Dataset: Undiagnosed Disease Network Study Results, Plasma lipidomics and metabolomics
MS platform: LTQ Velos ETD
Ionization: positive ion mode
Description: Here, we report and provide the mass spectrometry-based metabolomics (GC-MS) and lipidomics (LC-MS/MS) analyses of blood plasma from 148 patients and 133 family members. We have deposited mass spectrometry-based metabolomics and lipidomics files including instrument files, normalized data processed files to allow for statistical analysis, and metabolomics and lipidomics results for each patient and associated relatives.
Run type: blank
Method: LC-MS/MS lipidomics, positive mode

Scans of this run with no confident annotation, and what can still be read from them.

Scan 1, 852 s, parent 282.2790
282.2794:100[C18H36NO+ (precursor)] 247.2425:37[C18H31+] 265.2528:30[C18H33O+] 97.1011:15[C7H13+] 135.1170:13[C10H15+] 114.0914:13[C6H12NO+] 149.1327:12[C11H17+] 111.1169:12[C8H15+] 128.1072:10[C7H14NO+] 95.0854:10[C7H11+] 109.1012:8[C8H13+] 163.1484:8 121.1013:8[C9H13+] 100.0756:7[C5H10NO+] 142.1228:7[C8H16NO+] 156.1386:6[C9H18NO+] 111.0805:6[C7H11O+] 125.0963:5[C8H13O+]
Interpretation: Tentatively the lipid FA 18:1 amide (C18H35NO, [M+H]+). Confidence 0.53.

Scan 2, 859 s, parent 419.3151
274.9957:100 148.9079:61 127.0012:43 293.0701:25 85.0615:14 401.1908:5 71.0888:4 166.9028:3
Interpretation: Best ion formula, uncertain: C26H43O4+. This scan alone may not settle the call. Some main peaks are unassigned, so the spectrum may be mixed.

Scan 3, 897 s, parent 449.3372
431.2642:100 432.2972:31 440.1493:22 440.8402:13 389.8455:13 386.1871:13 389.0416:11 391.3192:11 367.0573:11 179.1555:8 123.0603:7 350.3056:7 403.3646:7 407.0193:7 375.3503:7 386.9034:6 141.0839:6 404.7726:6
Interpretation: Best ion formula, uncertain: C26H45N2O4+. This scan alone may not settle the call. Some main peaks are unassigned, so the spectrum may be mixed.

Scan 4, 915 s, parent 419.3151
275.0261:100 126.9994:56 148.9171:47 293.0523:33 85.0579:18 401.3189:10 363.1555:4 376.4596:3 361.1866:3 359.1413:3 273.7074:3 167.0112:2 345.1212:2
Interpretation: Composition C26H43O4+; not identified further. This scan alone may not settle the call. Some main peaks are unassigned, so the spectrum may be mixed.

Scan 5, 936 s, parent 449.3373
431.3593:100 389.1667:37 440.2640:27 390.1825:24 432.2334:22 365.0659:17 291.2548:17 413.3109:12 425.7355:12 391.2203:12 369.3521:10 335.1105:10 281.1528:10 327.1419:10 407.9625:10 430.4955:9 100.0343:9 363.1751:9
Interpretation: Best ion formula, uncertain: C26H45N2O4+. This scan alone may not settle the call. Some main peaks are unassigned, so the spectrum may be mixed.

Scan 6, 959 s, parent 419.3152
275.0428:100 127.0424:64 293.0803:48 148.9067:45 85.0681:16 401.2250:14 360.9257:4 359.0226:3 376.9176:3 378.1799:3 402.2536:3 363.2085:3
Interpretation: Composition C26H43O4+; not identified further. This scan alone may not settle the call. Some main peaks are unassigned, so the spectrum may be mixed.

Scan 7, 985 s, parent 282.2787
282.2795:100[C18H36NO+ (precursor)] 247.2425:30[C18H31+] 265.2529:28[C18H33O+] 97.1011:11[C7H13+] 114.0914:8[C6H12NO+] 135.1171:8[C10H15+] 149.1327:8[C11H17+] 111.1169:8[C8H15+] 128.1072:7[C7H14NO+] 95.0854:7[C7H11+] 109.1012:6[C8H13+] 142.1228:6[C8H16NO+] 163.1485:6 121.1014:5[C9H13+] 100.0757:5[C5H10NO+] 156.1384:4[C9H18NO+] 177.1641:4 111.0804:4[C7H11O+]
Interpretation: Tentatively the lipid FA 18:1 amide (C18H35NO, [M+H]+). Confidence 0.50.

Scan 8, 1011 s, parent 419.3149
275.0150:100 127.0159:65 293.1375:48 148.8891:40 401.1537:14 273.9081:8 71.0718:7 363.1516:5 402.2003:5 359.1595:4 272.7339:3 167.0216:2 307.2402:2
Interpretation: Best ion formula, uncertain: C26H43O4+. This scan alone may not settle the call. Some main peaks are unassigned, so the spectrum may be mixed.

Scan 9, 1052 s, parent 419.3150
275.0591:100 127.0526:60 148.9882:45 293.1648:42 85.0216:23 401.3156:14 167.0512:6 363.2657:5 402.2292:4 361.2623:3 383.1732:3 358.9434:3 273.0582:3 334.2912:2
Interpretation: Composition C26H43O4+; not identified further. This scan alone may not settle the call. Some main peaks are unassigned, so the spectrum may be mixed.

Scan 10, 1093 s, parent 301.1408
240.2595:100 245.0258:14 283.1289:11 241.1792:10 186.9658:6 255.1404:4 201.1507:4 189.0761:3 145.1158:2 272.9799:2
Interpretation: Composition C16H22NaO4+; not identified further. This ion alone may not settle the call. Some main peaks are unassigned, so the spectrum may be mixed.

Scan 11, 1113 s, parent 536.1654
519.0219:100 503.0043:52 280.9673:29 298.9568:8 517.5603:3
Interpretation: Reads as siloxane background ion. This scan alone may not settle the call. Confidence 0.93.

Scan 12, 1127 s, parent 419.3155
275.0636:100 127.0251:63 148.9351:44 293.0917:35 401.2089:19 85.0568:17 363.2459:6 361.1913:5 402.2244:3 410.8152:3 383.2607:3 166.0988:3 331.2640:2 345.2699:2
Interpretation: Best ion formula, uncertain: C26H43O4+. This scan alone may not settle the call. Some main peaks are unassigned, so the spectrum may be mixed.

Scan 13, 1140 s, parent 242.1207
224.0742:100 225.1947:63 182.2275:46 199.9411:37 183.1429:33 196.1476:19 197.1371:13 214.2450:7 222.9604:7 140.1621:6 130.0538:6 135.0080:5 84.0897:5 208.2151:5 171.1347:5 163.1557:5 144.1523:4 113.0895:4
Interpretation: Best ion formula, uncertain: C12H20NO2S+. This scan alone may not settle the call. Some main peaks are unassigned, so the spectrum may be mixed.

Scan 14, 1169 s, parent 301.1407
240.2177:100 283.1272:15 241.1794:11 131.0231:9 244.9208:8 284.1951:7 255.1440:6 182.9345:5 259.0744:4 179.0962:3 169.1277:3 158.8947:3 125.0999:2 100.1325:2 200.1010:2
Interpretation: Composition C16H22NaO4+; not identified further. This ion alone may not settle the call. Some main peaks are unassigned, so the spectrum may be mixed.

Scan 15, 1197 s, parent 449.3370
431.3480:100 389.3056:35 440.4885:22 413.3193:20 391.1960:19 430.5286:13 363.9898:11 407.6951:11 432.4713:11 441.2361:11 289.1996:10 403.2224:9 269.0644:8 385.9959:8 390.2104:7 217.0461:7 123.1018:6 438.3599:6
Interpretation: Best ion formula, uncertain: C26H45N2O4+. This scan alone may not settle the call. Some main peaks are unassigned, so the spectrum may be mixed.

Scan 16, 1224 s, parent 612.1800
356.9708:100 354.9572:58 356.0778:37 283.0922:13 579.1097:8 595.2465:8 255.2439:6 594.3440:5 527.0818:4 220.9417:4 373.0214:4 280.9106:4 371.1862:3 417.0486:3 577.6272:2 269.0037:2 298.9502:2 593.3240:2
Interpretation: Reads as siloxane background ion. This scan alone may not settle the call. Confidence 0.85.

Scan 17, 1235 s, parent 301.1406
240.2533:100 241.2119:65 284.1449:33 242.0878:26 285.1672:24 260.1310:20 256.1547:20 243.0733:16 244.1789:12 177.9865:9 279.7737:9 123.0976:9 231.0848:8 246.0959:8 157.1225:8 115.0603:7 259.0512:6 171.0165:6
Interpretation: Composition C16H22NaO4+; not identified further. This ion alone may not settle the call. Some main peaks are unassigned, so the spectrum may be mixed.

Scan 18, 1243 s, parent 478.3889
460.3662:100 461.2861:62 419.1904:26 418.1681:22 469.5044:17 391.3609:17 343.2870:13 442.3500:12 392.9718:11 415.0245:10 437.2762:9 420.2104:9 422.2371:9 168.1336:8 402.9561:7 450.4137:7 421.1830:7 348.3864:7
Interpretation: Best ion formula, uncertain: C29H52NO4+. This scan alone may not settle the call. Some main peaks are unassigned, so the spectrum may be mixed.

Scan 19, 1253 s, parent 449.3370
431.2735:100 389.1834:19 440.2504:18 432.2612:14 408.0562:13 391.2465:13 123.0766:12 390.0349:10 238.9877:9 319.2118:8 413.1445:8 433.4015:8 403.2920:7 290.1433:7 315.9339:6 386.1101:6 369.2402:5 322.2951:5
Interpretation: Best ion formula, uncertain: C26H45N2O4+. This scan alone may not settle the call. Some main peaks are unassigned, so the spectrum may be mixed.

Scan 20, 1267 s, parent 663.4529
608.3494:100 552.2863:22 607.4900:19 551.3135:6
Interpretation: Composition C42H64O4P+; not identified further. This scan alone may not settle the call. Some main peaks are unassigned, so the spectrum may be mixed.

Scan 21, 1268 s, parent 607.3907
495.2661:100[C30H40O4P+] 551.3293:29[C34H48O4P+] 439.2036:23[C26H32O4P+] 607.3934:3[C38H56O4P+ (precursor)]
Interpretation: Ion C38H56O4P+, likely [M+H]+ of C38H55O4P; structure open. Class: Organic phosphoric acids and derivatives. Confidence 0.88.
Structure candidates for C38H55O4P [M+H]+, most likely first: CC(C)(C)c1ccc(OP(=O)(Oc2ccc(C(C)(C)C)cc2C(C)(C)C)Oc2ccc(C(C)(C)C)cc2C(C)(C)C)cc1 (in silico), p=16% | (2-tert-butylphenyl) bis(2,4-ditert-butylphenyl) phosphate, CC(C)(C)c1ccc(OP(=O)(Oc2ccccc2C(C)(C)C)Oc2ccc(C(C)(C)C)cc2C(C)(C)C)c(C(C)(C)C)c1, p=4% | none of these, p=80%

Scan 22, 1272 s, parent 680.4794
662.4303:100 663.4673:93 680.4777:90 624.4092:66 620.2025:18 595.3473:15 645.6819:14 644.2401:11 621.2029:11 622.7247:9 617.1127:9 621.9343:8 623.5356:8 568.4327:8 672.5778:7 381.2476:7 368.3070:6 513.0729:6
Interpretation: Best ion formula, uncertain: C42H67NO4P+. This ion alone may not settle the call. Some main peaks are unassigned, so the spectrum may be mixed.

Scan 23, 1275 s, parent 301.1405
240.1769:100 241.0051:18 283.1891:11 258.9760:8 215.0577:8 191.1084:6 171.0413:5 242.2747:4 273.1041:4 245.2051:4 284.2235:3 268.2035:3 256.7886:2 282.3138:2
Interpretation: Composition C16H22NaO4+; not identified further. This ion alone may not settle the call. Some main peaks are unassigned, so the spectrum may be mixed.

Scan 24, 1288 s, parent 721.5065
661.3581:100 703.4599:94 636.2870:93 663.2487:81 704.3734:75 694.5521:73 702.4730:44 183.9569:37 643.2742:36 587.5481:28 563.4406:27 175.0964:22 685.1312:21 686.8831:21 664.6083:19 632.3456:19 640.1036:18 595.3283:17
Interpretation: Best ion formula, uncertain: C38H73O12+. This scan alone may not settle the call. Some main peaks are unassigned, so the spectrum may be mixed.

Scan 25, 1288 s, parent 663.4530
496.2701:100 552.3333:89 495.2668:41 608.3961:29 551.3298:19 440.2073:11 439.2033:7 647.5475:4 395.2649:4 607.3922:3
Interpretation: Likely Tris(2,4-di-tert-butylphenyl)phosphate, CC(C)(C)c1ccc(OP(=O)(Oc2ccc(C(C)(C)C)cc2C(C)(C)C)Oc2ccc(C(C)(C)C)cc2C(C)(C)C)c(C(C)(C)C)c1 (C42H63O4P, [M+H]+).
